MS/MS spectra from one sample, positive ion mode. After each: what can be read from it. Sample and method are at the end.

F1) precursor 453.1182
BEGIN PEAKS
161.058 (6) (C10H9O2+)
167.071 (4) (C9H11O3+)
179.068 (16) (C10H11O3+)
267.120 (4)
275.054 (72) (C14H11O6+)
276.058 (18)
287.054 (100) (C15H11O6+)
288.058 (13)
END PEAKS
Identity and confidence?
Best ion formula, uncertain: C24H21O9+. Elutes at 5.1 min.

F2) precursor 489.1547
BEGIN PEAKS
113.060 (6) (C6H9O2+)
123.042 (9)
137.058 (6) (C8H9O2+)
209.080 (6) (C11H13O4+)
283.114 (8)
311.092 (7) (C18H15O5+)
399.154 (5)
415.154 (100) (C26H23O5+)
416.157 (28)
417.163 (6)
427.153 (12) (C27H23O5+)
443.152 (8) (C27H23O6+)
445.163 (20) (C27H25O6+)
446.170 (9)
450.020 (4)
471.145 (9) (C28H23O7+)
472.154 (4)
487.366 (4)
489.155 (31) (C28H25O8+ precursor)
END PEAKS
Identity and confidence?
Best ion formula, uncertain: C28H25O8+. Elutes at 5.0 min.

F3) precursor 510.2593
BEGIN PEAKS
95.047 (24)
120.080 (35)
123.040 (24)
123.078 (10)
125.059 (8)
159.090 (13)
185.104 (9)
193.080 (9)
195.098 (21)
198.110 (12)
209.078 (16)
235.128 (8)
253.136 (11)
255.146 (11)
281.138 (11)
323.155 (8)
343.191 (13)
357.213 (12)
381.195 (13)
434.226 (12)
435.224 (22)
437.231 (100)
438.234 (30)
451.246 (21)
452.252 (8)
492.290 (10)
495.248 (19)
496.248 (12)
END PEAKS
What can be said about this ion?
Losses from the precursor: C2H5NO2 to 435.224. Tentative formulas, best first: C28H36N3O6+ 0.08. Elutes at 4.5 min.

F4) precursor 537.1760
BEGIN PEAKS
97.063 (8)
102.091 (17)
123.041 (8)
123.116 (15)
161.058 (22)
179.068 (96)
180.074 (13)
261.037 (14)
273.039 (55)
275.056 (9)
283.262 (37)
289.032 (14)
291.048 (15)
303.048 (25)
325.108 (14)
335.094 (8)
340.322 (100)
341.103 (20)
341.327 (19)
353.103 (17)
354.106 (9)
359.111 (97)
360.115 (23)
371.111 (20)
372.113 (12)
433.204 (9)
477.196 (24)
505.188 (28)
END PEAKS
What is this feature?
Likely formula C29H28O10 ([M+H]+, ion C29H29O10+). Elutes at 5.4 min.

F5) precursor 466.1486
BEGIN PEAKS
126.053 (51) (C6H8NO2+)
127.057 (6)
237.107 (5)
295.095 (13) (C18H15O4+)
308.067 (5)
313.106 (7) (C18H17O5+)
323.091 (22) (C19H15O5+)
337.106 (29) (C20H17O5+)
338.107 (10)
341.101 (12) (C19H17O6+)
351.124 (6) (C21H19O5+)
352.081 (7) (C19H14NO6+)
376.155 (6) (C23H22NO4+)
392.150 (4) (C23H22NO5+)
420.144 (100) (C24H22NO6+)
421.147 (23)
448.136 (24) (C25H22NO7+)
449.139 (6)
464.254 (11)
END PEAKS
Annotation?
Likely formula C25H23NO8 ([M+H]+, ion C25H24NO8+). Elutes at 4.5 min.

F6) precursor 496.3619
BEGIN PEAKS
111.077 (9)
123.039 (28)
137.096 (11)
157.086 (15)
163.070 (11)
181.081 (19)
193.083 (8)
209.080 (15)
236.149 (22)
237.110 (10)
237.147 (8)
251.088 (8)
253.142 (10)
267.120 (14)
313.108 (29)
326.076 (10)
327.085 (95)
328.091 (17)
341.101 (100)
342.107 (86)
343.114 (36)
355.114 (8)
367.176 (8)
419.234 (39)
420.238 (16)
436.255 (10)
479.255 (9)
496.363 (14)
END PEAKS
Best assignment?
The ion is C28H50NO6+. A better scan would help confirm this. Some main peaks are unassigned, so the spectrum may be mixed. Elutes at 4.9 min.

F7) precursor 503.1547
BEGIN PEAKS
181.080 (4)
267.174 (7) (C19H23O+)
289.070 (5) (C15H13O6+)
313.074 (5) (C10H17O11+)
313.107 (12) (C18H17O5+)
314.114 (5)
326.076 (5)
327.085 (37) (C18H15O6+)
328.091 (11)
341.104 (100) (C19H17O6+)
342.108 (84)
343.117 (87) (C19H19O6+)
344.120 (14)
503.153 (13) (C25H27O11+ precursor)
END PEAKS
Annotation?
Best ion formula, uncertain: C25H27O11+. Elutes at 4.4 min.

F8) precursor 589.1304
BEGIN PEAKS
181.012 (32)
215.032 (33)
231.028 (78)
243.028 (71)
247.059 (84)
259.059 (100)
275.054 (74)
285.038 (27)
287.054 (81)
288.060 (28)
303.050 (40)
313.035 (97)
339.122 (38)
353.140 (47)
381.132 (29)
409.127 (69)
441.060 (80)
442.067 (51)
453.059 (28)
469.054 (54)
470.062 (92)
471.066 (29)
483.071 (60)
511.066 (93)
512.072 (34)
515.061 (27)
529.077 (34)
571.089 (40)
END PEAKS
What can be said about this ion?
Tentative formulas, best first: C31H25O12+ 0.09. Elutes at 4.6 min.

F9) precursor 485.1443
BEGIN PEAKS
313.107 (33) (C18H17O5+)
314.111 (6)
326.078 (14)
327.086 (19) (C18H15O6+)
341.102 (100) (C19H17O6+)
342.107 (34)
343.115 (17) (C19H19O6+)
485.145 (13) (C25H25O10+ precursor)
END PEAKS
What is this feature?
Best ion formula, uncertain: C25H25O10+. Elutes at 4.8 min.

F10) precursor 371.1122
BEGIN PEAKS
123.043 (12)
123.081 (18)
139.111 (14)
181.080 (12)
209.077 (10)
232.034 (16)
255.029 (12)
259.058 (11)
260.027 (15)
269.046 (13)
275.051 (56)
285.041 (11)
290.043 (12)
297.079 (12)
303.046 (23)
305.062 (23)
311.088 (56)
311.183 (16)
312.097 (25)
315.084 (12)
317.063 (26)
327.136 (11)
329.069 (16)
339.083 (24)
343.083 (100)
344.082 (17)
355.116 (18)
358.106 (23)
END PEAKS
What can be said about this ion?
Best ion formula, uncertain: C20H19O7+. Elutes at 5.1 min.

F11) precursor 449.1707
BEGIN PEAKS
108.068 (12)
109.076 (20) (C6H9N2+)
123.039 (5)
123.080 (5) (C8H11O+)
135.054 (7) (C7H7N2O+)
169.087 (6)
295.096 (8) (C18H15O4+)
296.026 (4)
297.109 (9)
313.106 (11) (C18H17O5+)
326.077 (5)
327.086 (43) (C18H15O6+)
328.085 (6)
335.146 (4)
341.103 (43) (C19H17O6+)
342.110 (31) (C22H16NO3+)
343.108 (11)
347.096 (7)
381.107 (4) (C20H17N2O6+)
403.166 (100) (C24H23N2O4+)
404.167 (30)
405.176 (5)
431.159 (49) (C25H23N2O5+)
432.156 (7)
446.164 (17)
447.161 (12)
447.267 (5)
449.171 (32) (C25H25N2O6+ precursor)
END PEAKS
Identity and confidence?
Best ion formula, uncertain: C25H25N2O6+. Elutes at 4.9 min.

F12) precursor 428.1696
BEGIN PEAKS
119.083 (13)
123.077 (5)
135.078 (9)
254.172 (6)
275.051 (6)
283.061 (4) (C16H11O5+)
287.055 (5) (C15H11O6+)
297.110 (7) (C18H17O4+)
309.076 (7) (C18H13O5+)
311.126 (10) (C19H19O4+)
313.103 (5)
323.094 (5)
326.104 (11) (C18H16NO5+)
339.123 (20) (C20H19O5+)
340.121 (4)
341.103 (12) (C19H17O6+)
342.133 (6) (C19H20NO5+)
353.138 (4) (C21H21O5+)
354.096 (9) (C19H16NO6+)
365.138 (26) (C22H21O5+)
366.142 (8)
368.104 (6)
393.134 (34) (C23H21O6+)
394.134 (8)
410.159 (100) (C23H24NO6+)
411.163 (35)
412.166 (5)
END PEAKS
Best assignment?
Best ion formula, uncertain: C23H26NO7+. Elutes at 4.5 min.

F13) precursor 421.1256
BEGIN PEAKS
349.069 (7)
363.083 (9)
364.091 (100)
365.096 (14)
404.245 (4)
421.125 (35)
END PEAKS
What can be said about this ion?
[M+Na]+ of C22H22O7; best candidate, uncertain: COc1cc(C=C2Oc3c(ccc(OCC(C)=O)c3C)C2=O)cc(OC)c1OC. Elutes at 5.0 min.
Possible structures for C22H22O7 [M+Na]+ (probability): COc1cc(C=C2Oc3c(ccc(OCC(C)=O)c3C)C2=O)cc(OC)c1OC (0.55); none of these (0.45)

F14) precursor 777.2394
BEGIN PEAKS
319.043 (7) (C15H11O8+)
343.117 (15) (C19H19O6+)
371.112 (6) (C20H19O7+)
389.123 (100) (C20H21O8+)
390.126 (20)
END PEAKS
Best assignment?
Likely formula C20H20O8 ([2M+H]+, ion C40H41O16+). This ion alone may not settle the call. Elutes at 4.7 min.

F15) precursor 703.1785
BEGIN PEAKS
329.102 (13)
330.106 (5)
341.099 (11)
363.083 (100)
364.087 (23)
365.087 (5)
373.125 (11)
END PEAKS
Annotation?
Tentative formulas, best first: C29H33F2N2O16+ 0.86; C23H35N4O21+ 0.10. Elutes at 4.6 min.

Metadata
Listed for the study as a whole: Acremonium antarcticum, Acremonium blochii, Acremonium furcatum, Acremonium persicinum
Mass spectrometer: impact HD
Preparation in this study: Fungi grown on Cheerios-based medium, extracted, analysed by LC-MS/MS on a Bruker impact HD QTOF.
Medium: Cheerios-based medium
Method: LC-MS/MS, Bruker impact HD
Project: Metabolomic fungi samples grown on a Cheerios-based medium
Tags: Metabolomic, fungi, Microbes, Cheerios
